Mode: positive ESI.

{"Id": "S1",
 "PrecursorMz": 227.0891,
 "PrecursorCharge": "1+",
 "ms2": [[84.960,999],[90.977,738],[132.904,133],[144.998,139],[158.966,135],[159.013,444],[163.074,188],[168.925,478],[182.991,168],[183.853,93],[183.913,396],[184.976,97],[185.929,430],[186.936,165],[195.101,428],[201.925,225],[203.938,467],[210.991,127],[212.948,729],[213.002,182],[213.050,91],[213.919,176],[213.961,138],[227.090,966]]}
Reads as inorganic or metal-containing ion. A better scan would help confirm this. Estimated probability 0.78. The spectrum may be mixed. Observed at 7.2 min. Collision energy 32.

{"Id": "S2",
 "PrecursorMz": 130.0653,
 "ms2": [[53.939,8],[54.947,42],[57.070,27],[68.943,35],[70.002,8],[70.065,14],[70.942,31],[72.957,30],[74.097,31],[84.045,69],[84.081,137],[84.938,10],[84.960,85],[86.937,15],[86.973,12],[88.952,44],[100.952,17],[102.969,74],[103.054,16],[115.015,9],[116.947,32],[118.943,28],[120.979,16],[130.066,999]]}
Ion formula C9H8N+; adduct and structure open. Possibly formed in the source. The spectrum may be mixed. Observed at 7.2 min. Collision energy 32.

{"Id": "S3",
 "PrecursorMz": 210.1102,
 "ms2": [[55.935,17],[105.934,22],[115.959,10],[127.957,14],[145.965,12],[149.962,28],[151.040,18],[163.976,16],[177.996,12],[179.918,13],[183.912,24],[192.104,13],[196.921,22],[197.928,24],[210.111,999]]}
Ion formula C9H17NNaO3+; adduct and structure open. This ion alone may not settle the call. Observed at 7.2 min. Collision energy 32.

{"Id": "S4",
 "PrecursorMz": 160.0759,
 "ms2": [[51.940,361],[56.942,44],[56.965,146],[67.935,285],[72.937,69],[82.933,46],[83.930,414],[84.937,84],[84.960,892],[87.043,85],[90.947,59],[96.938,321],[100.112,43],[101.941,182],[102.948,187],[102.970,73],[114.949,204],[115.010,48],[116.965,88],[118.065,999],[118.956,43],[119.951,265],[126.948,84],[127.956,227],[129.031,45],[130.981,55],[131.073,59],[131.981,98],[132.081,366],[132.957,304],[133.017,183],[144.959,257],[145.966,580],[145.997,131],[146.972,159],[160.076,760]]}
Ion formula C10H10NO+; adduct and structure open. Possibly formed in the source. Much of the strong signal is not assigned to this ion. The spectrum may be mixed. Observed at 7.2 min. Collision energy 32.

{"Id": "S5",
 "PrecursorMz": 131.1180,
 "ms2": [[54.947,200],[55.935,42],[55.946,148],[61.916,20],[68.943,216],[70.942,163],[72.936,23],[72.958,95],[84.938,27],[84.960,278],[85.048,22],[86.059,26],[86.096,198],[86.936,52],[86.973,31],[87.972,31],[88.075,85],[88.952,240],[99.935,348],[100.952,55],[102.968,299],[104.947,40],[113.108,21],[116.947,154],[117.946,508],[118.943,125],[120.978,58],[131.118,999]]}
Reads as inorganic or metal-containing ion. Estimated probability 0.80. The spectrum may be mixed. Observed at 7.2 min. Collision energy 32.

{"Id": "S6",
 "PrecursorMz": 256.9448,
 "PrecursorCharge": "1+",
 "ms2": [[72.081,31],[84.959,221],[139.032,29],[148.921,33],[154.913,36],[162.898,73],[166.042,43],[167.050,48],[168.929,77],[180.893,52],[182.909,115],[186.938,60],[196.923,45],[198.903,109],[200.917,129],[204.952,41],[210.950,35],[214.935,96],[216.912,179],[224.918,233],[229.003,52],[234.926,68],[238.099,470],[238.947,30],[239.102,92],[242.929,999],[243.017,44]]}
Reads as inorganic or metal-containing ion. Estimated probability 0.80. Observed at 7.3 min. Collision energy 32.

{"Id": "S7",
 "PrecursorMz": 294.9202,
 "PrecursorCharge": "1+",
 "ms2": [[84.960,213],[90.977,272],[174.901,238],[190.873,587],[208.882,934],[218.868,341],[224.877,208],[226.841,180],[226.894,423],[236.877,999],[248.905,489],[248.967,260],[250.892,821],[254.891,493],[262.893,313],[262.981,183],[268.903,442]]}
Reads as inorganic or metal-containing ion. Estimated probability 0.80. Observed at 7.3 min. Collision energy 32.

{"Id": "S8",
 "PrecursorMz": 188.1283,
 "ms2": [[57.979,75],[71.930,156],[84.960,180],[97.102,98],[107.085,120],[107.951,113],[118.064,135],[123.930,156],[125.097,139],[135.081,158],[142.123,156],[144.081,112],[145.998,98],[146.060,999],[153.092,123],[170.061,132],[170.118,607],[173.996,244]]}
Ion formula C9H18NO3+; adduct and structure open. A better scan would help confirm this. The spectrum may be mixed. Observed at 7.3 min. Collision energy 32.

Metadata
Organism or sample type: Homo sapiens
Acquired on: Thermo Q Exactive HF-X Orbitrap
Material: NIST SRM 1950 blood plasma
Run type: standard
Sample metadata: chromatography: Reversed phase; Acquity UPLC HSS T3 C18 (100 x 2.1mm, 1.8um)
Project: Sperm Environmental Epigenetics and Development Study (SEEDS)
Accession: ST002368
